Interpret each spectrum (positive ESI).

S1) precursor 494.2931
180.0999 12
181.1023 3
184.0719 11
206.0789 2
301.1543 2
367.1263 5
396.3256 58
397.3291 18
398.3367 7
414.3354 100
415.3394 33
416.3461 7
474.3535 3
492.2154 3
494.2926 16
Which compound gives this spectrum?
C27H44NO5S+; most likely C27H43NO5S as [M+H]+. No structure assigned. Observed at 225 s.
Assigned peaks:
  494.2926 precursor
  414.3354 C27H44NO2+ (loss of SO3)
  398.3367 C27H44NO+ (loss of O4S)
  180.0999 C10H14NO2+

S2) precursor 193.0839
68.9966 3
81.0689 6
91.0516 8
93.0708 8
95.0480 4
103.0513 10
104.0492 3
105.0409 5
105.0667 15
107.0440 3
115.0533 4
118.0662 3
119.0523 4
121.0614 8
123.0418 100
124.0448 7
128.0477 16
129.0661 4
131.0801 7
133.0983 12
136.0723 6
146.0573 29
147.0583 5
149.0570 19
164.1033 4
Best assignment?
C11H13O3+; most likely C11H14O4 as [M+H-H2O]+. No structure assigned. A better scan would help confirm this. Observed at 173 s.
Possible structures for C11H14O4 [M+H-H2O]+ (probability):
  O=C(O)CCCCc1cc(O)cc(O)c1 0.35
  other 0.65
Assigned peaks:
  149.0570 C9H9O2+ (loss of C2H4O)
  123.0418 C7H7O2+ (loss of C4H6O)
  115.0533 C9H7+ (loss of C2H6O3)
  81.0689 C6H9+

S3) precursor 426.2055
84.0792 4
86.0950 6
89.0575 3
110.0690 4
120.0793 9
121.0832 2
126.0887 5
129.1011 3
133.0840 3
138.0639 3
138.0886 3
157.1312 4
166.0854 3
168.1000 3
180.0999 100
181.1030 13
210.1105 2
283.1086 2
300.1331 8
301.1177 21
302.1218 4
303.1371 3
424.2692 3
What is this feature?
Low-mass fragments fit 86.0950 C5H12N+. Observed at 199 s.

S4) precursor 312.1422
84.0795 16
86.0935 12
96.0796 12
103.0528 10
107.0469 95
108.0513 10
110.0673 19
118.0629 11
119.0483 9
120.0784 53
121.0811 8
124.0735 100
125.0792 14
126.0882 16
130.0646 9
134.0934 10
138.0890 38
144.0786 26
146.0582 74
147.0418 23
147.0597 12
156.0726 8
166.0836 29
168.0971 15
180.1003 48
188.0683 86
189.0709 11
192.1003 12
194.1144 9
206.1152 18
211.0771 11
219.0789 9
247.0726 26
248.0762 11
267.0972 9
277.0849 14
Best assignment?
Mass differences fit C5H8O4 to 180.1003, C6H10O4 to 166.0836. Low-mass fragments fit 130.0646 C9H8N+, 103.0528 C8H7+, 96.0796 C6H10N+, 84.0795 C5H10N+. Often a marker: 84.0795 (lysine or pipecolate immonium); isomers are possible. Observed at 191 s.

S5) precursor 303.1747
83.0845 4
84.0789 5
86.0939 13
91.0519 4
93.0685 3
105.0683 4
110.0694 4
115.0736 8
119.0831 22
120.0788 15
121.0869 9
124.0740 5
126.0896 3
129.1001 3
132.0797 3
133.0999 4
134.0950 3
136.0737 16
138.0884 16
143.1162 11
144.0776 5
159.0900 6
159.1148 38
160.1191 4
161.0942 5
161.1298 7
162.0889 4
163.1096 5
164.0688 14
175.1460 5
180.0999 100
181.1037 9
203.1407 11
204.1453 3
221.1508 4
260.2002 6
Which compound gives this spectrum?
Low-mass fragments fit 159.1148 C12H15+, 84.0789 C5H10N+. Observed at 181 s.

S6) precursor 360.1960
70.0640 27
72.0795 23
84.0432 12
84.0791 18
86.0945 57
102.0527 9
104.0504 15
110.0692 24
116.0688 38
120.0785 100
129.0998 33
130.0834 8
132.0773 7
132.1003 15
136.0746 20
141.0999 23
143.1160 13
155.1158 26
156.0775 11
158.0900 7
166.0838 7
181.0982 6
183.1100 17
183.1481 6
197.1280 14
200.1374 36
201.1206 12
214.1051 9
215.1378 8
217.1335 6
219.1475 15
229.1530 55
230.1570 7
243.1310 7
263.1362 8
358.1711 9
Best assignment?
C16H30N3O4S+; most likely C16H29N3O4S as [M+H]+. No structure assigned. Observed at 162 s.
Possible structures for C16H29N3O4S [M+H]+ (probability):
  Met-Pro-Ile, CCC(C)C(NC(=O)C1CCCN1C(=O)C(N)CCSC)C(=O)O 0.10
  Met-Pro-Leu, CSCCC(N)C(=O)N1CCCC1C(=O)NC(CC(C)C)C(=O)O 0.05
  other 0.85
Assigned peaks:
  263.1362 C14H19N2O3+ (loss of C2H11NOS)
  243.1310 C11H19N2O4+
  229.1530 C11H21N2O3+
  219.1475 C13H19N2O+
  217.1335 C10H21N2OS+
  215.1378 C10H19N2O3+
  214.1051 C10H16NO4+
  201.1206 C9H17N2O3+
  200.1374 C9H18N3O2+
  183.1481 C10H19N2O+
  183.1100 C9H15N2O2+
  166.0838 C9H12NO2+
  158.0900 C6H12N3O2+
  155.1158 C8H15N2O+
  143.1160 C7H15N2O+
  141.0999 C7H13N2O+
  136.0746 C8H10NO+
  132.1003 C6H14NO2+
  129.0998 C6H13N2O+
  116.0688 C5H10NO2+
  110.0692 C5H8N3+
  104.0504 C4H10NS+
  102.0527 C4H8NO2+
  86.0945 C5H12N+
  84.0791 C5H10N+
  84.0432 C4H6NO+
  72.0795 C4H10N+
  70.0640 C4H8N+

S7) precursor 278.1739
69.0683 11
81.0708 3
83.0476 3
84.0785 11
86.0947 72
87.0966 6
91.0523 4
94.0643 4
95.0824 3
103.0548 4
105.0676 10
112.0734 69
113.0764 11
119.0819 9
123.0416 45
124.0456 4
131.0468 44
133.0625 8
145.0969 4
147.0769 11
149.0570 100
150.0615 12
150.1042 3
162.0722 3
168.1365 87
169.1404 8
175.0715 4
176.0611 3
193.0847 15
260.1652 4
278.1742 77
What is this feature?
[M+H]+ of C16H23NO3, probably O=C(CCCCc1ccc(O)c(O)c1)N1CCCCC1. Likely class: Piperidines. Observed at 230 s.
Possible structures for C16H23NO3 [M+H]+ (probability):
  O=C(CCCCc1ccc(O)c(O)c1)N1CCCCC1 0.75
  other 0.25
Assigned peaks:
  278.1742 precursor
  193.0847 C11H13O3+ (*C(=O)CCCCc1ccc(O)c(O)c1)
  168.1365 C10H18NO+ (*CCCCC(=O)N1CCCCC1)
  149.0570 C9H9O2+
  133.0625 C9H9O+
  131.0468 C9H7O+
  123.0416 C7H7O2+ (*Cc1ccc(O)c(O)c1)
  112.0734 C6H10NO+ (*C(=O)N1CCCCC1)
  105.0676 C8H9+
  86.0947 C5H12N+ (*N1CCCCC1)
  84.0785 C5H10N+ tetrahydropyridinium (piperidine type)
  69.0683 C5H9+

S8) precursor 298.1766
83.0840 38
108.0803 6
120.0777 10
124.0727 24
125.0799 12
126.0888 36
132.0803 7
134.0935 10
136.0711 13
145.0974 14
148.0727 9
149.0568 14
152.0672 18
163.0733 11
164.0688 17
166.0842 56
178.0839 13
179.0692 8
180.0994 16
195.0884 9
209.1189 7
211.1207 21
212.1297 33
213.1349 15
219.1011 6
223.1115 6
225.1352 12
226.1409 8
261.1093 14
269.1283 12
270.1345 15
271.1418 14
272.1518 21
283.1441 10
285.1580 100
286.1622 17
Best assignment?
Low-mass fragments fit 132.0803 C9H10N+, 108.0803 C7H10N+, 83.0840 C6H11+. Observed at 219 s.

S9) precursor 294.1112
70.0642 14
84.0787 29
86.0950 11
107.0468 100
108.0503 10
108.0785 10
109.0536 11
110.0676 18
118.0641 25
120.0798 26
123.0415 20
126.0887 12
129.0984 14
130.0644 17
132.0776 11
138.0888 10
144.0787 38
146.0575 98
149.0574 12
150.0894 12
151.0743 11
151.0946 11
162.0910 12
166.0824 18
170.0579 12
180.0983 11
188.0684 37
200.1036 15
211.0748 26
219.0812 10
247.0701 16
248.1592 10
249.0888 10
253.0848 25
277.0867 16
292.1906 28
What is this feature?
Tentative composition C18H16NO3+. Observed at 188 s.
Assigned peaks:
  253.0848 C16H13O3+ (loss of C2H3N)
  249.0888 C17H13O2+ (loss of CH3NO)
  188.0684 C11H10NO2+
  170.0579 C11H8NO+
  151.0743 C9H11O2+
  149.0574 C9H9O2+
  146.0575 C9H8NO+
  144.0787 C10H10N+
  130.0644 C9H8N+
  123.0415 C7H7O2+
  118.0641 C8H8N+
  108.0785 C7H10N+
  107.0468 C7H7O+
  70.0642 C4H8N+

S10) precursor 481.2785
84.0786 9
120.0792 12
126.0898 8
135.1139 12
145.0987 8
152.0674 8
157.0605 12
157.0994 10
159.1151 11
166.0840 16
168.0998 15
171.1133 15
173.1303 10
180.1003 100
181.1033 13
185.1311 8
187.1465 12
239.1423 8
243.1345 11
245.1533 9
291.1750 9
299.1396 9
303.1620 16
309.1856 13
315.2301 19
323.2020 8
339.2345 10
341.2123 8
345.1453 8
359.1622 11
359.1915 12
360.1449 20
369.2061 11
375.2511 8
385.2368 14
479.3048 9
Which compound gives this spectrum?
Low-mass fragments fit 173.1303 C13H17+, 159.1151 C12H15+, 157.0994 C12H13+, 84.0786 C5H10N+. Observed at 221 s.

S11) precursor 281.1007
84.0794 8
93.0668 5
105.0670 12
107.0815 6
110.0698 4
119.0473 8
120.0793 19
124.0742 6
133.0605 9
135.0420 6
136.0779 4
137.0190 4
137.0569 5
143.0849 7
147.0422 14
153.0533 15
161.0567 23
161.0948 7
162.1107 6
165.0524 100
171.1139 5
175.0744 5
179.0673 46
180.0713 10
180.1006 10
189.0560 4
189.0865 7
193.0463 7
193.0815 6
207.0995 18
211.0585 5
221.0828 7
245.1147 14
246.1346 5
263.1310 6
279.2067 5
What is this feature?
Mass differences fit C2H2O3 to 207.0995, C6H8O6 to 105.0670. Low-mass fragments fit 143.0849 C11H11+, 84.0794 C5H10N+. Observed at 209 s.

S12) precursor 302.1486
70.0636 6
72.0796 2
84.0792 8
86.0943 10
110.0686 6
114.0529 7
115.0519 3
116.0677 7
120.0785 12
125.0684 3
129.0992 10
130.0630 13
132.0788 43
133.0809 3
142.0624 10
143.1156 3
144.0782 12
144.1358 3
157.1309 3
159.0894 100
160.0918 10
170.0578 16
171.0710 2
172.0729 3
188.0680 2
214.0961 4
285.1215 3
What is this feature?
[M+H]+ of C16H19N3O3; probably trp-pro, NC(Cc1c[nH]c2ccccc12)C(=O)N1CCCC1C(=O)O or a near isomer. Likely class: Carboxylic acids and derivatives. Observed at 158 s.
Possible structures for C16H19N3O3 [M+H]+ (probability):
  trp-pro, NC(Cc1c[nH]c2ccccc12)C(=O)N1CCCC1C(=O)O 0.82
  other 0.18
Assigned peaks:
  170.0578 C11H8NO+
  159.0894 C10H11N2+
  144.0782 C10H10N+
  142.0624 C10H8N+
  132.0788 C9H10N+
  130.0630 C9H8N+
  114.0529 C5H8NO2+
  86.0943 C5H12N+
  84.0792 C5H10N+
  70.0636 C4H8N+

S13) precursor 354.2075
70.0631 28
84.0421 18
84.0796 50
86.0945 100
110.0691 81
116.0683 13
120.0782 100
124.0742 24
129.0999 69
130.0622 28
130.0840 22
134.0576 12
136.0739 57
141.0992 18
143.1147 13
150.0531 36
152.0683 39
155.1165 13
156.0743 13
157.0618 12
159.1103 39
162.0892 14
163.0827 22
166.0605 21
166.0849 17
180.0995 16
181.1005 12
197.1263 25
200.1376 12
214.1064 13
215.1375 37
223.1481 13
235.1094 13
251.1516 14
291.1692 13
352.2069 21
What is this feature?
Low-mass fragments fit 116.0683 C5H10NO2+, 86.0945 C5H12N+, 84.0796 C5H10N+, 70.0631 C4H8N+. Often a marker: 86.0945 (leucine or isoleucine immonium), 84.0796 (lysine or pipecolate immonium), 70.0631 (proline immonium); isomers are possible. Observed at 169 s.

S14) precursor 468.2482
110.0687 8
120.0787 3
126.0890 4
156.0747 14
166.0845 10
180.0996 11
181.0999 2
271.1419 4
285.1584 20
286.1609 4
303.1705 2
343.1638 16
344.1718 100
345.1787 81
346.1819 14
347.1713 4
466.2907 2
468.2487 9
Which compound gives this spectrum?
Tentative composition C26H34N3O5+. This spectrum alone may not be enough to confirm it. Observed at 206 s.
Assigned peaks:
  468.2487 precursor
  271.1419 C16H19N2O2+
  180.0996 C10H14NO2+
  166.0845 C9H12NO2+
  156.0747 C6H10N3O2+
  126.0890 C7H12NO+
  110.0687 C5H8N3+

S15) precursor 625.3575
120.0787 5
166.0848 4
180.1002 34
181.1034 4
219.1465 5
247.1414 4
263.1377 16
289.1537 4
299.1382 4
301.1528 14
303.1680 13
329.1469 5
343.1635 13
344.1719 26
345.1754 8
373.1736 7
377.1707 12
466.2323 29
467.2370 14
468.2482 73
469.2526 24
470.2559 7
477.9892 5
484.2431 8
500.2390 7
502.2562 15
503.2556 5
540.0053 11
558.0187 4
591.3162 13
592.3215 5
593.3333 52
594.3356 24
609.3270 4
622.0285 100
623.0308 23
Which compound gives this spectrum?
C34H49N4O7+; most likely C34H48N4O7 as [M+H]+. No structure assigned. Observed at 226 s.
Assigned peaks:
  502.2562 C31H36NO5+
  500.2390 C31H34NO5+
  484.2431 C31H34NO4+
  468.2482 C31H34NO3+
  466.2323 C31H32NO3+
  377.1707 C24H25O4+
  344.1719 C22H22N3O+
  329.1469 C18H21N2O4+
  303.1680 C17H23N2O3+
  301.1528 C17H21N2O3+
  263.1377 C14H19N2O3+
  219.1465 C13H19N2O+
  180.1002 C10H14NO2+
  166.0848 C9H12NO2+

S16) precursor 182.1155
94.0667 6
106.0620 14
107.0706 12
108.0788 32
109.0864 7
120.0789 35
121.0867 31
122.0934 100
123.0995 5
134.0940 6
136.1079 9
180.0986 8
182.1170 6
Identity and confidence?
C10H16NO2+; most likely C10H15NO2 as [M+H]+. No structure assigned. Much of the strong signal is not assigned to this ion. Observed at 232 s.

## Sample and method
Organism: Homo sapiens
Instrument: maXis
Method: positive polarity, maXis Q-TOF
Material: homogenized human fecal material
Title: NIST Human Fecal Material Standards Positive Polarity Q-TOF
